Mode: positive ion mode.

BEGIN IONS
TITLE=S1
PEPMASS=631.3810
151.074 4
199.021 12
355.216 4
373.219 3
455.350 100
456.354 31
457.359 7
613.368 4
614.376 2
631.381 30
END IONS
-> C34H56NaO9+; most likely C34H56O9 as [M+Na]+. No structure assigned. tR 434 s.
Peak assignments: 613.368 C34H54NaO8+ (loss of H2O); 455.350 C28H48NaO3+ (loss of C6H8O6); 199.021 C6H8NaO6+; 151.074 C9H11O2+

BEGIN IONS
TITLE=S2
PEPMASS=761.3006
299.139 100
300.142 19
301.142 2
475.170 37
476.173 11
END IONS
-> [M+H]+ of C39H44N4O12; a weak lead is Bilirubin glucuronide, C=CC1=C(C)C(=Cc2[nH]c(Cc3[nH]c(C=C4NC(=O)C(C)=C4C=C)c(C)c3CCC(=O)O)c(CCC(=O)OC3OC(C(=O)O)C(O)C(O)C3O)c2C)NC1=O or something close to it. Class: Tetrapyrroles and derivatives. tR 327 s.
Ranked candidates for C39H44N4O12 [M+H]+: 0.23 Bilirubin glucuronide, C=CC1=C(C)C(=Cc2[nH]c(Cc3[nH]c(C=C4NC(=O)C(C)=C4C=C)c(C)c3CCC(=O)O)c(CCC(=O)OC3OC(C(=O)O)C(O)C(O)C3O)c2C)NC1=O; 0.21 mono(glucosyluronic acid)bilirubin, C=CC1=C(C)C(=Cc2[nH]c(Cc3[nH]c(C=C4NC(=O)C(C)=C4C=C)c(C)c3CCC(=O)OC3OC(C(=O)O)C(O)C(O)C3O)c(CCC(=O)O)c2C)NC1=O; 0.03 C=CC1=C(C)C(=Cc2[nH]c(Cc3[nH]c(C=C4NC(=O)C(C)=C4C=C)c(C)c3CCC(=O)O)c(CCC(=O)OC3C(O)C(O)OC(C(=O)O)C3O)c2C)NC1=O; 0.03 C=CC1=C(C)C(=Cc2[nH]c(Cc3[nH]c(C=C4NC(=O)C(C)=C4C=C)c(C)c3CCC(=O)O)c(CCC(=O)OC3C(O)OC(C(=O)O)C(O)C3O)c2C)NC1=O; 0.50 none of these
Peak assignments: 475.170 C23H27N2O9+; 299.139 C17H19N2O3+

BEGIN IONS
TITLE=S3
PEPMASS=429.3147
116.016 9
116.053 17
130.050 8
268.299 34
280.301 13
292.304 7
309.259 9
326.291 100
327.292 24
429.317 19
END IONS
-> C23H45N2O3S+; most likely C23H44N2O3S as [M+H]+. No structure assigned. Class: Carboxylic acids and derivatives. tR 520 s.
Ranked candidates for C23H44N2O3S [M+H]+: 0.10 CCCCCCCCCCCCCCCCCC1NC(C(=O)NCC(=O)O)CS1 (in silico); 0.07 CCCCCCCCC=CCCCCCCCCNC(CS)C(=O)NCC(=O)O (in silico); 0.83 none of these
Peak assignments: 429.317 precursor; 309.259 C20H37S+ (loss of C3H8N2O3); 280.301 C19H38N+ (loss of C4H7NO3S); 268.299 C18H38N+ (loss of C5H7NO3S); 130.050 C5H8NO3+; 116.053 C5H10NS+; 116.016 C4H6NOS+

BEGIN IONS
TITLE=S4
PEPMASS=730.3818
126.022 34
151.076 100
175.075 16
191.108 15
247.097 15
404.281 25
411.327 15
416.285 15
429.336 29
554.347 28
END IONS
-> C36H60NO12S+; most likely C36H59NO12S as [M+H]+. No structure assigned. tR 354 s.
Ranked candidates for C36H59NO12S [M+H]+: 0.17 Cc1c(OC2OC(C(=O)O)C(O)C(O)C2O)cc2c(c1C)OC(C)(CCCC(C)CCCC(C)CCCC(C)C(=O)NCCS(=O)(=O)O)CC2 (in silico); 0.83 none of these
Peak assignments: 554.347 C33H48NO6+ (loss of C3H12O6S); 429.336 C28H45O3+; 416.285 C22H42NO4S+; 247.097 C14H15O4+; 175.075 C11H11O2+; 151.076 C9H11O2+; 126.022 C2H8NO3S+

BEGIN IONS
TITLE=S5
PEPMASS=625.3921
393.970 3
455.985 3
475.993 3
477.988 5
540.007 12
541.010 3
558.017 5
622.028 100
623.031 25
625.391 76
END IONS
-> Ion formula probably C34H57O10+. The call may need more than this one scan. Much of the strong signal is not assigned to this ion. tR 403 s.

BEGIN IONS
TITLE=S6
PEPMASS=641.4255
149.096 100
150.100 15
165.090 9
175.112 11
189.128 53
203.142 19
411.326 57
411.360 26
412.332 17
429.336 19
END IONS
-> Ion formula probably C35H61O10+. This scan alone may not settle the call. tR 333 s.
Peak assignments: 429.336 C28H45O3+; 411.360 C29H47O+; 189.128 C13H17O+; 165.090 C10H13O2+; 149.096 C10H13O+

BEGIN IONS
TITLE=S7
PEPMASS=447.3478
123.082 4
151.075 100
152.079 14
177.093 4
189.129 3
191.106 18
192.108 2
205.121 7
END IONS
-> Ion formula probably C28H47O4+. This ion alone may not settle the call. tR 425 s.
Peak assignments: 191.106 C12H15O2+; 151.075 C9H11O2+

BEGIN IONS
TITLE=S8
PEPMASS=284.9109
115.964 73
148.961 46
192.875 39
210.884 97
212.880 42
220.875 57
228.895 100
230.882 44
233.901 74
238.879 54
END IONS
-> Reads as inorganic or metal-containing ion. tR 662 s.

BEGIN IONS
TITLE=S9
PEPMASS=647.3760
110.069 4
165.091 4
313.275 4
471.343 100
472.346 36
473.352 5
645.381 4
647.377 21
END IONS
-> C34H56NaO10+; most likely C34H56O10 as [M+Na]+. No structure assigned. tR 387 s.
Peak assignments: 647.377 precursor; 471.343 C28H48NaO4+ (loss of C6H8O6)

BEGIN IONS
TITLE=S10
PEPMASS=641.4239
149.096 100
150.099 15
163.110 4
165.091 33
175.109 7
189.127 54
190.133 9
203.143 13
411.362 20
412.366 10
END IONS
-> C35H61O10+; most likely C35H60O10 as [M+H]+. No structure assigned. tR 326 s.
Peak assignments: 411.362 C29H47O+; 203.143 C14H19O+; 189.127 C13H17O+; 165.091 C10H13O2+; 149.096 C10H13O+

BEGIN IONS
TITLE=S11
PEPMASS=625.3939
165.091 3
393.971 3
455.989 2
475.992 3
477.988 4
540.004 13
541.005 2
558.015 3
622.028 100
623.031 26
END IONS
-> Ion formula probably C34H57O10+. This scan alone may not settle the call. Much of the strong signal is not assigned to this ion. tR 381 s.

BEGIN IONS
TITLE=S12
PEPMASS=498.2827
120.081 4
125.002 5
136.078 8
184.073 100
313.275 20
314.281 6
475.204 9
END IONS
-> A weak lead: LPS 16:0, C22H44NO9P, [M+H]+. tR 382 s.
Peak assignments: 313.275 C19H37O3+ (loss of C3H8NO6P); 184.073 C5H15NO4P+

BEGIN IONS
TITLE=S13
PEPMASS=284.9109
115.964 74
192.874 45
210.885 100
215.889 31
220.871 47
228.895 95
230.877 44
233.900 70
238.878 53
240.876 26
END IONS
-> Reads as inorganic or metal-containing ion. tR 627 s.

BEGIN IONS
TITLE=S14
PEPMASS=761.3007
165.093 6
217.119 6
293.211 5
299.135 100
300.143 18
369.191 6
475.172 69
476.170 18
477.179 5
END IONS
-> [M+H]+ of C39H44N4O12; a weak lead is Bilirubin glucuronide, C=CC1=C(C)C(=Cc2[nH]c(Cc3[nH]c(C=C4NC(=O)C(C)=C4C=C)c(C)c3CCC(=O)O)c(CCC(=O)OC3OC(C(=O)O)C(O)C(O)C3O)c2C)NC1=O or something close to it. Class: Tetrapyrroles and derivatives. tR 336 s.
Ranked candidates for C39H44N4O12 [M+H]+: 0.23 Bilirubin glucuronide, C=CC1=C(C)C(=Cc2[nH]c(Cc3[nH]c(C=C4NC(=O)C(C)=C4C=C)c(C)c3CCC(=O)O)c(CCC(=O)OC3OC(C(=O)O)C(O)C(O)C3O)c2C)NC1=O; 0.21 mono(glucosyluronic acid)bilirubin, C=CC1=C(C)C(=Cc2[nH]c(Cc3[nH]c(C=C4NC(=O)C(C)=C4C=C)c(C)c3CCC(=O)OC3OC(C(=O)O)C(O)C(O)C3O)c(CCC(=O)O)c2C)NC1=O; 0.03 C=CC1=C(C)C(=Cc2[nH]c(Cc3[nH]c(C=C4NC(=O)C(C)=C4C=C)c(C)c3CCC(=O)O)c(CCC(=O)OC3C(O)C(O)OC(C(=O)O)C3O)c2C)NC1=O; 0.03 C=CC1=C(C)C(=Cc2[nH]c(Cc3[nH]c(C=C4NC(=O)C(C)=C4C=C)c(C)c3CCC(=O)O)c(CCC(=O)OC3C(O)OC(C(=O)O)C(O)C3O)c2C)NC1=O; 0.50 none of these
Peak assignments: 476.170 C27H26NO7+; 475.172 C23H27N2O9+; 300.143 C14H22NO6+; 293.211 C18H29O3+; 217.119 C9H17N2O4+

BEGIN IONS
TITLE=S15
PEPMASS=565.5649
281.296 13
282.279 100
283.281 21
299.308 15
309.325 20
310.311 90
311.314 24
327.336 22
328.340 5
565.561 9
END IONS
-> [M+H]+ of C36H72N2O2; probably N-[2-(hexadecanoylamino)ethyl]octadecanamide, CCCCCCCCCCCCCCCCCC(=O)NCCNC(=O)CCCCCCCCCCCCCCC or a near isomer. Class: Fatty Acyls. tR 569 s.
Ranked candidates for C36H72N2O2 [M+H]+: 0.73 N-[2-(hexadecanoylamino)ethyl]octadecanamide, CCCCCCCCCCCCCCCCCC(=O)NCCNC(=O)CCCCCCCCCCCCCCC; 0.27 none of these
Peak assignments: 565.561 precursor; 327.336 C20H43N2O+; 310.311 C20H40NO+; 309.325 C20H41N2+; 282.279 C18H36NO+; 281.296 C18H37N2+

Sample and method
Organism or sample type: Mus musculus
Acquired on: impact
Study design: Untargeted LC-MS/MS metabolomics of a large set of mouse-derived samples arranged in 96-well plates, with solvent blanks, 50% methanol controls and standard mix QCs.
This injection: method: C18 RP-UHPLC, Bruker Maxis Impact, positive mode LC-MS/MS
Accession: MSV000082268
